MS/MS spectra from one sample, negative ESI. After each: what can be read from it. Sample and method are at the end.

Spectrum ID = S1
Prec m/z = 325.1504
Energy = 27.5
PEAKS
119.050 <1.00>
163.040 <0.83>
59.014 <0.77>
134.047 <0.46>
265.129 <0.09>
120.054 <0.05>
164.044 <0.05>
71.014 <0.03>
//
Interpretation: Likely formula C11H22O7 ([M+CH3COO]-, ion C13H25O9-). (p = 0.86).
Peaks: 265.129 C11H21O7- (C2H4O2 lost); 163.040 C9H7O3-; 119.050 C8H7O-; 59.014 C2H3O2-

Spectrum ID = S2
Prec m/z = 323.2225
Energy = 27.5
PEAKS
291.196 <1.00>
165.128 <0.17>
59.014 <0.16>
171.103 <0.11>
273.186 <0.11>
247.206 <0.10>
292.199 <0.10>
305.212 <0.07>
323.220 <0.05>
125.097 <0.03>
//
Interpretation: Likely formula C19H32O4 ([M-H]-, ion C19H31O4-).

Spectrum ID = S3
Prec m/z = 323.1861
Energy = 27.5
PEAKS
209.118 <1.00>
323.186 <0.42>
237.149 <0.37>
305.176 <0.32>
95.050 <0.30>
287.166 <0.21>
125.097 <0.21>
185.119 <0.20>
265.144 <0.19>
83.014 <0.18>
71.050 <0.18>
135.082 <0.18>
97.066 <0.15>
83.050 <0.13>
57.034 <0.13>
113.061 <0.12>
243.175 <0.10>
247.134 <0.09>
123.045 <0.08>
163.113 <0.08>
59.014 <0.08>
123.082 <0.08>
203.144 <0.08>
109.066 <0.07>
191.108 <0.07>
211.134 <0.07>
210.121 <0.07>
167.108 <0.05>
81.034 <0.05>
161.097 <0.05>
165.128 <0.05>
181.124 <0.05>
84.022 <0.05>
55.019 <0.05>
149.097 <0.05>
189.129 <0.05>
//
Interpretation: A weak lead: FA 18:4;O3, C18H28O5, [M-H]-. (p = 0.51).
Peaks: 323.186 C18H27O5- (precursor); 287.166 C18H23O3- (2 H2O lost); 243.175 C17H23O- (CH4O4 lost); 211.134 C12H19O3-; 209.118 C12H17O3-; 203.144 C14H19O-; 191.108 C12H15O2-; 189.129 C13H17O-; 185.119 C10H17O3-; 181.124 C11H17O2-; 167.108 C10H15O2-; 165.128 C11H17O-; 163.113 C11H15O-; 149.097 C10H13O-; 135.082 C9H11O-; 125.097 C8H13O-; 123.082 C8H11O-; 123.045 C7H7O2-; 113.061 C6H9O2-; 109.066 C7H9O-; 97.066 C6H9O-; 95.050 C6H7O-; 83.050 C5H7O-; 83.014 C4H3O2-; 81.034 C5H5O-; 71.050 C4H7O-; 59.014 C2H3O2-; 57.034 C3H5O-; 55.019 C3H3O-

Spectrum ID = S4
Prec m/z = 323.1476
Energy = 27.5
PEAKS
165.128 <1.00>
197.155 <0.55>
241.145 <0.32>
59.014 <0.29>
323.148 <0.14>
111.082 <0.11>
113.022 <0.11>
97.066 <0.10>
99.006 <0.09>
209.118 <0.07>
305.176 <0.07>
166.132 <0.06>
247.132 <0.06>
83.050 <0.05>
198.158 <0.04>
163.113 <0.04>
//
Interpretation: Small ions: 165.128 C11H17O-, 111.082 C7H11O-, 97.066 C6H9O-, 59.014 C2H3O2-.

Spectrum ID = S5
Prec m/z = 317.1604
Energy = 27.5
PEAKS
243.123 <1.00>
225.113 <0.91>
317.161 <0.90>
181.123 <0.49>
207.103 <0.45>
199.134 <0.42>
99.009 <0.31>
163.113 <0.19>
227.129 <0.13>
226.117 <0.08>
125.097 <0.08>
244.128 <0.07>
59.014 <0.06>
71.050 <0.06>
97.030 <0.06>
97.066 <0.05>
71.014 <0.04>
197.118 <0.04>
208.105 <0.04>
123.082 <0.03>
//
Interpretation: The ion is C15H25O7-. (p = 1.00).
Peaks: 317.161 C15H25O7- (precursor); 227.129 C12H19O4- (C3H6O3 lost); 225.113 C12H17O4- (C3H8O3 lost); 207.103 C12H15O3-; 199.134 C11H19O3-; 181.123 C11H17O2-; 163.113 C11H15O-; 125.097 C8H13O-; 99.009 C4H3O3-; 97.066 C6H9O-; 97.030 C5H5O2-; 71.050 C4H7O-; 71.014 C3H3O2-; 59.014 C2H3O2-

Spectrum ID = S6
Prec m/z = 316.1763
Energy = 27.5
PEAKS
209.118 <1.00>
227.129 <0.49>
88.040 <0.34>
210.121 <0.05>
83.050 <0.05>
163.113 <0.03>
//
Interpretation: Best ion formula, uncertain: C15H26NO6-. (p = 0.82).
Peaks: 227.129 C12H19O4- (C3H7NO2 lost); 209.118 C12H17O3-; 88.040 C3H6NO2-; 83.050 C5H7O-

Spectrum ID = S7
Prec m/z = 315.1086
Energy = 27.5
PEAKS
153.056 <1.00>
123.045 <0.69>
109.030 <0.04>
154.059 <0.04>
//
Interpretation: Tentatively Cimidahurinine, OCCc1ccc(O)c(OC2OC(CO)C(O)C(O)C2O)c1 or a related isomer (C14H20O8, [M-H]-). (p = 0.51).
Peaks: 153.056 C8H9O3-; 123.045 C7H7O2-
Chance of each structure for C14H20O8 [M-H]-: 2-Hydroxy-4-(2-hydroxyethyl)phenyl-beta-D-glucopyranoside, OCCc1ccc(OC2OC(CO)C(O)C(O)C2O)c(O)c1 10%; Cimidahurinine, OCCc1ccc(O)c(OC2OC(CO)C(O)C(O)C2O)c1 5%; not listed 85%

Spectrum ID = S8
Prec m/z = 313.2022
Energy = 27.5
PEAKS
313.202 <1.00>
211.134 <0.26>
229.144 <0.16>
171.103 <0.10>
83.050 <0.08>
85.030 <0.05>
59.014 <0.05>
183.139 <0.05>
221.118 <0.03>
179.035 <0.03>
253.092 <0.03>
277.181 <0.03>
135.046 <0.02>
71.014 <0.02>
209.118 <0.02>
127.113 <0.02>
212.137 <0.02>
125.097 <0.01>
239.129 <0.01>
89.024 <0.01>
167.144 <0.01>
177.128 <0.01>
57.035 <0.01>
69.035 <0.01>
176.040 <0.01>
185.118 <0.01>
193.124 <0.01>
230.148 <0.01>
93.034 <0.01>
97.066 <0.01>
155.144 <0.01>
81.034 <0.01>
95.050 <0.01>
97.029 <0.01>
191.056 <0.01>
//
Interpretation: A weak lead: FA 17:2;O3, C17H30O5, [M-H]-. (p = 0.56).
Peaks: 313.202 C17H29O5- (precursor); 239.129 C13H19O4- (C4H10O lost); 211.134 C12H19O3-; 209.118 C12H17O3-; 193.124 C12H17O2-; 183.139 C11H19O2-; 171.103 C9H15O3-; 167.144 C11H19O-; 135.046 C8H7O2-; 127.113 C8H15O-; 125.097 C8H13O-; 97.066 C6H9O-; 93.034 C6H5O-; 89.024 C3H5O3-; 85.030 C4H5O2-; 83.050 C5H7O-; 71.014 C3H3O2-; 69.035 C4H5O-; 59.014 C2H3O2-; 57.035 C3H5O-

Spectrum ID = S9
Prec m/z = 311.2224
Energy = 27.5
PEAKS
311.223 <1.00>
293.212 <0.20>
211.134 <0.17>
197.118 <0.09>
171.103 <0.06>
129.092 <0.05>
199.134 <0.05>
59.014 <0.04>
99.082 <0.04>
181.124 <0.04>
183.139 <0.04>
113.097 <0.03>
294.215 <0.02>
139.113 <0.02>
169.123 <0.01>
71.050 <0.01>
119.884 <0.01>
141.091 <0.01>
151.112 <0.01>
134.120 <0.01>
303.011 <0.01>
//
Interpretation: The ion is C18H31O4-. (p = 1.00).
Peaks: 311.223 C18H31O4- (precursor); 211.134 C12H19O3-; 199.134 C11H19O3-; 183.139 C11H19O2-; 181.124 C11H17O2-; 171.103 C9H15O3-; 139.113 C9H15O-; 129.092 C7H13O2-; 113.097 C7H13O-; 99.082 C6H11O-; 71.050 C4H7O-; 59.014 C2H3O2-

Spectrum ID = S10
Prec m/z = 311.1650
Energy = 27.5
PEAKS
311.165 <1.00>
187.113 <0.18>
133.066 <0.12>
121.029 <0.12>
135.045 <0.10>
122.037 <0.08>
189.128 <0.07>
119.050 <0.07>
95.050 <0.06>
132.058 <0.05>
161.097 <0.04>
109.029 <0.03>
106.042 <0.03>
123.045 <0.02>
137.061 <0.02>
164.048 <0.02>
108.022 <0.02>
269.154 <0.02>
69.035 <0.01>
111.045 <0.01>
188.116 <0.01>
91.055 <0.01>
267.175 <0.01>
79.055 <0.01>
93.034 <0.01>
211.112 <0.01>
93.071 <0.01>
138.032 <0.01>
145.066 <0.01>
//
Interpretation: Likely Broussonin C, CC(C)=CCc1cc(CCCc2ccc(O)cc2O)ccc1O (C20H24O3, [M-H]-). (p = 0.72).
Peaks: 311.165 C20H23O3- (precursor); 189.128 C13H17O- from *CCc1ccc(O)c(CC=C(C)C)c1; 187.113 C13H15O- from *CCc1ccc(O)c(CC=C(C)C)c1; 164.048 C9H8O3-•; 161.097 C11H13O- from *c1ccc(O)c(CC=C(C)C)c1; 137.061 C8H9O2- from *CCc1ccc(O)cc1O; 135.045 C8H7O2- from *CCc1ccc(O)cc1O; 133.066 C9H9O-; 132.058 C9H8O-•; 123.045 C7H7O2- from *Cc1ccc(O)cc1O; 122.037 C7H6O2-•; 121.029 C7H5O2- from *Cc1ccc(O)cc1O; 119.050 C8H7O-; 111.045 C6H7O2-; 109.029 C6H5O2- from *c1ccc(O)cc1O; 106.042 C7H6O-•; 95.050 C6H7O-; 91.055 C7H7-; 79.055 C6H7-; 69.035 C4H5O-
Chance of each structure for C20H24O3 [M-H]-: Broussonin C, CC(C)=CCc1cc(CCCc2ccc(O)cc2O)ccc1O 72%; not listed 28%

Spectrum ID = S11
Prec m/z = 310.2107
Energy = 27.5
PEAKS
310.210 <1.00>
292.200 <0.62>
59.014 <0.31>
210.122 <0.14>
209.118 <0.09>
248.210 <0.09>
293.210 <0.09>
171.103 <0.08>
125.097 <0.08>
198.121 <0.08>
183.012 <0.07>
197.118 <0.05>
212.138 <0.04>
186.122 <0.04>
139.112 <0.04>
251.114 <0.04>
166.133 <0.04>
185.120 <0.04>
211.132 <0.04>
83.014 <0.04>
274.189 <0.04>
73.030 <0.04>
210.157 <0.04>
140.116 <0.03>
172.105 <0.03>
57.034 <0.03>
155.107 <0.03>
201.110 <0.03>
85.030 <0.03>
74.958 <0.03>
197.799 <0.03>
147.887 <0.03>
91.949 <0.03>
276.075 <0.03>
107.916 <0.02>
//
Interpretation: Small ions: 171.103 C9H15O3-, 83.014 C4H3O2-, 73.030 C3H5O2-, 59.014 C2H3O2-, 57.034 C3H5O-.

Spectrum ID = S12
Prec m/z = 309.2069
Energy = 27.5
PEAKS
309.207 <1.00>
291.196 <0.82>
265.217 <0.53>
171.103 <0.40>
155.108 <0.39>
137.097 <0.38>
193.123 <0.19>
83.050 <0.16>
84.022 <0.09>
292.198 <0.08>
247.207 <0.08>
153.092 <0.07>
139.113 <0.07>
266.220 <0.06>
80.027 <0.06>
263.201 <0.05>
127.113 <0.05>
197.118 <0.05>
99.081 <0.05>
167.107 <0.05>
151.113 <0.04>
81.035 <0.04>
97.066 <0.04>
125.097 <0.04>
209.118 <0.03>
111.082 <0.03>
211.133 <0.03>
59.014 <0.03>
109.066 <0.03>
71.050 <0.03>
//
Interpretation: The ion is C18H29O4-. Likely class: Fatty Acyls. (p = 1.00).
Peaks: 309.207 C18H29O4- (precursor); 209.118 C12H17O3-; 193.123 C12H17O2-; 171.103 C9H15O3-; 167.107 C10H15O2-; 155.108 C9H15O2-; 153.092 C9H13O2-; 151.113 C10H15O-; 139.113 C9H15O-; 137.097 C9H13O-; 127.113 C8H15O-; 125.097 C8H13O-; 111.082 C7H11O-; 99.081 C6H11O-; 97.066 C6H9O-; 83.050 C5H7O-; 81.035 C5H5O-

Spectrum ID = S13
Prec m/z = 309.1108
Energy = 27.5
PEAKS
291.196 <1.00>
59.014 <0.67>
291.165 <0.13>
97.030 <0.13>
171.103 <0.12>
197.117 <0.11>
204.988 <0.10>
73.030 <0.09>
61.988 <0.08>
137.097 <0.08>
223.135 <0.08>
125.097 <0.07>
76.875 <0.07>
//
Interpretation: Small ions: 125.097 C8H13O-, 97.030 C5H5O2-, 73.030 C3H5O2-, 59.014 C2H3O2-.

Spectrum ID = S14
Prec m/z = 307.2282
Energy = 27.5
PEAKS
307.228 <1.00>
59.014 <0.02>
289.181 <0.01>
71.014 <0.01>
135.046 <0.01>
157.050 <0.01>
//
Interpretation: Likely formula C19H32O3 ([M-H]-, ion C19H31O3-). (p = 0.82).
Peaks: 307.228 C19H31O3- (precursor); 135.046 C8H7O2-; 71.014 C3H3O2-; 59.014 C2H3O2-

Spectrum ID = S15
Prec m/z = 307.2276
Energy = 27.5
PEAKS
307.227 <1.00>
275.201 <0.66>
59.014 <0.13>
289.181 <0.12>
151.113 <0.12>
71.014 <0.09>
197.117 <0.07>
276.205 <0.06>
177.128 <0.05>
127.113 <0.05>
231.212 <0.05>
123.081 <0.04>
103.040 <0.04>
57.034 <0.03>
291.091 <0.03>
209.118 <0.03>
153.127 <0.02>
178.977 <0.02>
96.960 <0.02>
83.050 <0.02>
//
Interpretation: Likely formula C19H32O3 ([M-H]-, ion C19H31O3-).

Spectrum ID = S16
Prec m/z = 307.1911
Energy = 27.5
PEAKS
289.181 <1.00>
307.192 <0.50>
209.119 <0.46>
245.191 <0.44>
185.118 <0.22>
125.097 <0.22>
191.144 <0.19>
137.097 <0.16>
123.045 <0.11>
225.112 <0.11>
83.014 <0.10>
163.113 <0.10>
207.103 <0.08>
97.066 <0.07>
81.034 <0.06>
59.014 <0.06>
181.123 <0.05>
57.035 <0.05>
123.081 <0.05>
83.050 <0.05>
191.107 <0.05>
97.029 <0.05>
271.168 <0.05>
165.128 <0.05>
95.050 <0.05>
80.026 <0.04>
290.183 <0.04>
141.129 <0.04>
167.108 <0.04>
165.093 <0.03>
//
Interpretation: The ion is C18H27O4-. (p = 1.00).
Peaks: 307.192 C18H27O4- (precursor); 245.191 C17H25O- (CH2O3 lost); 209.119 C12H17O3- (C6H10O lost); 207.103 C12H15O3-; 191.144 C13H19O-; 185.118 C10H17O3-; 163.113 C11H15O-; 137.097 C9H13O-; 125.097 C8H13O-; 123.081 C8H11O-; 123.045 C7H7O2-; 97.066 C6H9O-; 97.029 C5H5O2-; 95.050 C6H7O-; 83.050 C5H7O-; 83.014 C4H3O2-; 81.034 C5H5O-; 59.014 C2H3O2-; 57.035 C3H5O-

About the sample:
Species named by the depositors: Broussonetia papyrifera
MS platform: Q Exactive
Study: Reference metabolome of Broussonetia papyrifera, several tissues, redundant spectra removed
